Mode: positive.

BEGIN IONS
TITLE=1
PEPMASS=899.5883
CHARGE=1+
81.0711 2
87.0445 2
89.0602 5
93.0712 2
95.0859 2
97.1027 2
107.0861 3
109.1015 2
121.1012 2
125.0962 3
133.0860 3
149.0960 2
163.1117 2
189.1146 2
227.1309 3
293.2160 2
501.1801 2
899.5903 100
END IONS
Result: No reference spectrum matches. Formula: undetermined. Low-mass fragments fit 133.0860 C6H13O3+, 109.1015 C8H13+, 107.0861 C8H11+, 89.0602 C4H9O2+, 87.0445 C4H7O2+. Elutes at 5.3 min.

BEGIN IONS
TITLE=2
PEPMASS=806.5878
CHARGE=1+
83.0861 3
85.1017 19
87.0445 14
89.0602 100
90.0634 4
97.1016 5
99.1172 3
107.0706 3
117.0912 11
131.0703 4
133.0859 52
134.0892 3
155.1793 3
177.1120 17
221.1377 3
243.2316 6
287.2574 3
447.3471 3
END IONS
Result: Tentatively CCCCCCCCCCCOCCOCCOCCOCCOCCOCCOCCOCCOCCOCCOCCOCCOCCOCCO or a related isomer (C39H80O15, [M+NH4]+). Elutes at 5.3 min.
Chance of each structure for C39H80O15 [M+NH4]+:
- CCCCCCCCCCCOCCOCCOCCOCCOCCOCCOCCOCCOCCOCCOCCOCCOCCOCCO (51%)
- other (49%)

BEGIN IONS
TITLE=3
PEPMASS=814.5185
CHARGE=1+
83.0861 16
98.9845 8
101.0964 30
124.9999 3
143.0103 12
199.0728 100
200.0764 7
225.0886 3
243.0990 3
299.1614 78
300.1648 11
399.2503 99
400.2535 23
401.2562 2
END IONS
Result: [2M+NH4]+ of C18H39O7P; probably Tri(butoxyethyl)phosphate, CCCCOCCOP(=O)(OCCOCCCC)OCCOCCCC or a near isomer. This ion alone may not settle the call. Elutes at 5.3 min.

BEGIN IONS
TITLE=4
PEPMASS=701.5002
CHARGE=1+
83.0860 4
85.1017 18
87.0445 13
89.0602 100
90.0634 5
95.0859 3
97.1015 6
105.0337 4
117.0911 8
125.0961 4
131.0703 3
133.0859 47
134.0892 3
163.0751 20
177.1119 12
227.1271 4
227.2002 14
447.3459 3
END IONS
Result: Tentative composition C35H73O13+. Elutes at 5.3 min.
Chance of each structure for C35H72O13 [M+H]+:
- CCCCCCCCCCCOCCOCCOCCOCCOCCOCCOCCOCCOCCOCCOCCOCCO (40%)
- other (60%)

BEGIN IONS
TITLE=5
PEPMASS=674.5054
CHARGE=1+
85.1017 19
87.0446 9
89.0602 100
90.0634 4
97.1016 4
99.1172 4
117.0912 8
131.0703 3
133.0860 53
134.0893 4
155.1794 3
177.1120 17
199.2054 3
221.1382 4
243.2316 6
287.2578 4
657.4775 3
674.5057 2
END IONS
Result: Tentatively CCCCCCCCCCCOCCOCCOCCOCCOCCOCCOCCOCCOCCOCCOCCO or a related isomer (C33H68O12, [M+NH4]+). Likely class: Organooxygen compounds. Elutes at 5.4 min.
Chance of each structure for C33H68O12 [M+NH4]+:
- CCCCCCCCCCCOCCOCCOCCOCCOCCOCCOCCOCCOCCOCCOCCO (62%)
- other (38%)

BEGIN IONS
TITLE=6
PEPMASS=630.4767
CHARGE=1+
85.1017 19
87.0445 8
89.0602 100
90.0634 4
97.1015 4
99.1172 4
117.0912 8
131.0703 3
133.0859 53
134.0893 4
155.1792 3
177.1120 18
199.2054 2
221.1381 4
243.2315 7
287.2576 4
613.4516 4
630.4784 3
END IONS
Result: Tentatively CCCCCCCCCCCOCCOCCOCCOCCOCCOCCOCCOCCOCCOCCO or a related isomer (C31H64O11, [M+NH4]+). Likely class: Organooxygen compounds. Elutes at 5.4 min.
Chance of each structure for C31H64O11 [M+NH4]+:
- CCCCCCCCCCCOCCOCCOCCOCCOCCOCCOCCOCCOCCOCCO (58%)
- other (42%)

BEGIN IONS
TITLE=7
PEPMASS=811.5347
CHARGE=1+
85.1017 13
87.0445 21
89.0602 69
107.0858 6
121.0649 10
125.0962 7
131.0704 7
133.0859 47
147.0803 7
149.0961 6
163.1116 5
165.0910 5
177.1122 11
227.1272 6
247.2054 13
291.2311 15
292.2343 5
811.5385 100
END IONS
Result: Ion C39H80NaO15+, likely [M+Na]+ of C39H80O15; structure open. This ion alone may not settle the call. Elutes at 5.4 min.

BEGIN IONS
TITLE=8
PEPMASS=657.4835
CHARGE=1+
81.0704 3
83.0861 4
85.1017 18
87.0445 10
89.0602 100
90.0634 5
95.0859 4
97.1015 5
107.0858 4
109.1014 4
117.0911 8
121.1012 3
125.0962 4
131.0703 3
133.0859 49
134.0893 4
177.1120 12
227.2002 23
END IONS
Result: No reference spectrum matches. Formula: undetermined. Low-mass fragments fit 117.0911 C6H13O2+, 89.0602 C4H9O2+, 87.0445 C4H7O2+, 85.1017 C6H13+. Elutes at 5.4 min.

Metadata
Organism: Homo sapiens
Mass spectrometer: Q Exactive
Study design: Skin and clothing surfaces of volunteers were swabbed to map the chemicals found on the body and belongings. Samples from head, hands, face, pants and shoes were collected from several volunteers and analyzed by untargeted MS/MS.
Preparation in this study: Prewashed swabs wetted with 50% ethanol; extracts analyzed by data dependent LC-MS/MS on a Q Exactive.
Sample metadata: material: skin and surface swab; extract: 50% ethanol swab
Data set: Wide MS Course Group 1 Person 1.1 through 1.4
